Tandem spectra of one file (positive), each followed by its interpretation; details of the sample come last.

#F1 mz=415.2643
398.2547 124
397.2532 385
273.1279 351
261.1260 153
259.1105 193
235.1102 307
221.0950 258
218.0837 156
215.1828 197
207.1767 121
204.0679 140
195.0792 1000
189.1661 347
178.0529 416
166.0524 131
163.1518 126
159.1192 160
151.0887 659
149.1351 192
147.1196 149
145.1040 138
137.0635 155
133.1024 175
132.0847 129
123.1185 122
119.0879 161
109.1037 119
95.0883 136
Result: Low-mass fragments fit 133.1024 C10H13+, 123.1185 C9H15+. Eluted at 6.6 min.

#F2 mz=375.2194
375.2194 1000 [C22H31O5+ precursor]
373.2403 28
316.2020 50
315.1973 262 [C20H27O3+]
253.0423 10
235.0332 10
217.0868 69 [C13H13O3+]
215.1105 20
193.0903 21
192.1119 9
191.1091 27 [C12H15O2+]
191.0739 14
179.0726 16 [C10H11O3+]
178.0989 25
177.0934 84 [C11H13O2+]
177.0576 10
163.0772 13 [C10H11O2+]
153.0824 23
153.0561 20 [C8H9O3+]
152.0795 62
151.0779 254
147.0788 11
147.0465 11
146.0763 9
137.0610 75
123.0464 14
107.0512 12
98.9772 10
Result: Tentative composition C22H31O5+. Estimated probability 0.68. Eluted at 6.7 min.

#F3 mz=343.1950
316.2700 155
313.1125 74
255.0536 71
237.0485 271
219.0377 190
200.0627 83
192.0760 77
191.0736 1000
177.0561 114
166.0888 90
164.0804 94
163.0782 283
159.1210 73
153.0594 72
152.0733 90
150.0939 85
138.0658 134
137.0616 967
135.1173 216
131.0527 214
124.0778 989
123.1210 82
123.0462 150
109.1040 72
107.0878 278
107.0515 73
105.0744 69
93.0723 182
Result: Low-mass fragments fit 135.1173 C10H15+. Eluted at 6.5 min.

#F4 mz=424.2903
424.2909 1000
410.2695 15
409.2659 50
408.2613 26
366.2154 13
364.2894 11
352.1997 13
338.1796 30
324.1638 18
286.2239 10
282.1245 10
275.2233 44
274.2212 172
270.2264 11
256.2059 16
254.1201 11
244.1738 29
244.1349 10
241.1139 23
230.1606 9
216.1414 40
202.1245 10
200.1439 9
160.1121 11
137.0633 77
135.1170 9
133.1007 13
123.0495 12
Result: Formula candidates: C24H42NO3S+ (score 0.46, explains 63%). Low-mass fragments fit 135.1170 C10H15+. Eluted at 6.9 min.

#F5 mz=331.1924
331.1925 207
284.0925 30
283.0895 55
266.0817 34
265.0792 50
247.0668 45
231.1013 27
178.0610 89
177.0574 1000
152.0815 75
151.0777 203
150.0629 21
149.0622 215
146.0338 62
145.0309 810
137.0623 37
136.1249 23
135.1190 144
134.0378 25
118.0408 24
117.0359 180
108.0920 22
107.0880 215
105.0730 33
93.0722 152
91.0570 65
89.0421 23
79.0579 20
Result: Tentative composition C20H27O4+. A better scan would help confirm this. Much of the strong signal is not assigned to this ion. Eluted at 6.2 min.

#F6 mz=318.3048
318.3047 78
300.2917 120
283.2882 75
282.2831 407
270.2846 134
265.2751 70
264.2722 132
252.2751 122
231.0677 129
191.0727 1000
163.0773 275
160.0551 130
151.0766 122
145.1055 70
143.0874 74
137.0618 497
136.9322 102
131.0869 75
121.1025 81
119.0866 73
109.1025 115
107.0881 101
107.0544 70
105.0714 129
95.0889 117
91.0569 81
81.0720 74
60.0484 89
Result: Low-mass fragments fit 109.1025 C8H13+, 105.0714 C8H9+. Eluted at 6.5 min.

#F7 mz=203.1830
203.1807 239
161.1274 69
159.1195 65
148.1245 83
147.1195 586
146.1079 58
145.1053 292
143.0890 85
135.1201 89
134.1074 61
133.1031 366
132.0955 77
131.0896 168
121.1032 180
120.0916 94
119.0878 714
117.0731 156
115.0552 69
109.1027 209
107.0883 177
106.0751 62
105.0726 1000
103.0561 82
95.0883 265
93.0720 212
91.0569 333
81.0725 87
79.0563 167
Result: Low-mass fragments fit 133.1031 C10H13+. Eluted at 6.9 min.

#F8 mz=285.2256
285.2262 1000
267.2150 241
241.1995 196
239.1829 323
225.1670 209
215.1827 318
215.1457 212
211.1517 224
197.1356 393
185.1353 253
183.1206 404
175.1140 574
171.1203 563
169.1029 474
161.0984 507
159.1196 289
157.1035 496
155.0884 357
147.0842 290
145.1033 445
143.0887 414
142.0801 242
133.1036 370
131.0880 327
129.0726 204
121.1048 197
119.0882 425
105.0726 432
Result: Not annotated. Eluted at 6.7 min.

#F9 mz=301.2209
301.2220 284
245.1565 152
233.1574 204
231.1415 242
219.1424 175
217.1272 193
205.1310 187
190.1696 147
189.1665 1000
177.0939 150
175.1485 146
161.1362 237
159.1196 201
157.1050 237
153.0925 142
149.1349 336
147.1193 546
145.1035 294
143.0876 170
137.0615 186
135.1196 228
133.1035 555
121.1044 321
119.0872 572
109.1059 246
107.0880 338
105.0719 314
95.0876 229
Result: Unassigned. Eluted at 6.8 min.

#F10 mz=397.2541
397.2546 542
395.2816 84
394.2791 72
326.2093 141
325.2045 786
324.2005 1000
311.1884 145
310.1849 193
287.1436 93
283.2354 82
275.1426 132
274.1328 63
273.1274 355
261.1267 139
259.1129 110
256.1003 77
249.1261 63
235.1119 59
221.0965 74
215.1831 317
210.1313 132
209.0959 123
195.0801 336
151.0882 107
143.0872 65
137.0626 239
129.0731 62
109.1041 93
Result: Low-mass fragments fit 143.0872 C11H11+. Eluted at 6.7 min.

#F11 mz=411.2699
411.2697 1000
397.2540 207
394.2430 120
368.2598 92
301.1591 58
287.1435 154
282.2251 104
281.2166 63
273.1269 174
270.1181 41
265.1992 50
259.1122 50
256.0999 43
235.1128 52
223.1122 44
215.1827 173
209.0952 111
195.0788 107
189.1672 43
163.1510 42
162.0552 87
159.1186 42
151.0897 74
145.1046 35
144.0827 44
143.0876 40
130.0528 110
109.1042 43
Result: Low-mass fragments fit 159.1186 C12H15+, 144.0827 C10H10N+. Eluted at 6.7 min.

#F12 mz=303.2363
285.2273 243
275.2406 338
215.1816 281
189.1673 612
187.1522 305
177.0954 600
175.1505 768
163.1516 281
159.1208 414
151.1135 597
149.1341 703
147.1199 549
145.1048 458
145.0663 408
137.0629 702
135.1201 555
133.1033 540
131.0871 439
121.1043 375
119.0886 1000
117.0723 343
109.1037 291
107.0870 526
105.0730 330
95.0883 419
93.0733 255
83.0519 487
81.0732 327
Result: Losses from the precursor: H2O to 285.2273. Eluted at 6.8 min.

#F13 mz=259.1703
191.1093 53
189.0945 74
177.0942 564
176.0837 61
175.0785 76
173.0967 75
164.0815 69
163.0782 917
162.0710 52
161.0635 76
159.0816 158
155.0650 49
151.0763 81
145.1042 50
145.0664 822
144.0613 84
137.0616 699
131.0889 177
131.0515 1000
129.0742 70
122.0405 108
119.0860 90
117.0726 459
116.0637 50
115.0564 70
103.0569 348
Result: Low-mass fragments fit 119.0860 C9H11+. Eluted at 6.4 min.

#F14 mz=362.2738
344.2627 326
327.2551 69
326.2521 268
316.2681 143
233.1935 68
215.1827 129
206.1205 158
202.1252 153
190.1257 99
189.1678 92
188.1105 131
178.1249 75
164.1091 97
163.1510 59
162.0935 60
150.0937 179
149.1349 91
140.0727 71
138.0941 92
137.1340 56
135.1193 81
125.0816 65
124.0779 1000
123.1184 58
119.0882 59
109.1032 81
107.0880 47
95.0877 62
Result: Low-mass fragments fit 140.0727 C7H10NO2+, 137.1340 C10H17+, 123.1184 C9H15+. Eluted at 6.5 min.

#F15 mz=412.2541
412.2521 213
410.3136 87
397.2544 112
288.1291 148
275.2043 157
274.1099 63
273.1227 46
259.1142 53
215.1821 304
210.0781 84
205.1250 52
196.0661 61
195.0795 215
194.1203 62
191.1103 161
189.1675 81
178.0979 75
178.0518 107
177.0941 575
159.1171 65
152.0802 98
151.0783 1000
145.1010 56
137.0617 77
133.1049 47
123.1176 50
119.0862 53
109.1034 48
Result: Low-mass fragments fit 119.0862 C9H11+. Eluted at 6.6 min.

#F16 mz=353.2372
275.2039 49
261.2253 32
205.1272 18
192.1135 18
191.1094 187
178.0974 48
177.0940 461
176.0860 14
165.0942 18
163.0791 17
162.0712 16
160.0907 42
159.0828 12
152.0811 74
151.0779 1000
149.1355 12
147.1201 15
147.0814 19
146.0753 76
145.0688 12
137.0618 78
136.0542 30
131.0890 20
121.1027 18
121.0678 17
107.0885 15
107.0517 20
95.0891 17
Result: Formula candidates: C18H33N4OS+ (score 0.14, explains 85%). Eluted at 6.7 min.

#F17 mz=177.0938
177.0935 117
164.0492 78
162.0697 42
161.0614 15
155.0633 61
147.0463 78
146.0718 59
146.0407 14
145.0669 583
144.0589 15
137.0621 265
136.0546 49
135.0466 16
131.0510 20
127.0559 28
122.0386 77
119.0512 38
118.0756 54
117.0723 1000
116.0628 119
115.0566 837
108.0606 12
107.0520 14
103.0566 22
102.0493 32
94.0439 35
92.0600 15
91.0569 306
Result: The ion is C11H13O2+. Much of the strong signal is not assigned to this ion. Eluted at 6.6 min.

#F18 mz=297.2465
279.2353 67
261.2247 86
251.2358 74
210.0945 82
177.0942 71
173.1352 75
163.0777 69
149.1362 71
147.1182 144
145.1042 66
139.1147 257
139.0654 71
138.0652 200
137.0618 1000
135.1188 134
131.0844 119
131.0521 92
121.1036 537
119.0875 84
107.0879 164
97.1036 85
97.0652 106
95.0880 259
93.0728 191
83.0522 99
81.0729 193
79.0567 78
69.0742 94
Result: Unknown. Eluted at 6.4 min.

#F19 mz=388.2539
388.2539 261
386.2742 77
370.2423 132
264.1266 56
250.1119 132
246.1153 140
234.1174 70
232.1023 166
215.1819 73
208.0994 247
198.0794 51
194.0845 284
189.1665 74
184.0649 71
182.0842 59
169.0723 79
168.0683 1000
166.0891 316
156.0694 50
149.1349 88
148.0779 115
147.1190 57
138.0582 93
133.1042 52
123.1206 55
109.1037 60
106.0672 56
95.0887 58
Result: Tentative composition C20H38NO4S+. A better scan would help confirm this. Eluted at 6.9 min.

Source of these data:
Source given for the study: food metagenome
Mass spectrometer: maXis
Material: food and beverage
Method: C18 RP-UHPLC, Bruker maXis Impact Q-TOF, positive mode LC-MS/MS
Extract: ethanol
Project: Global Foodomics dataset 3500
MassIVE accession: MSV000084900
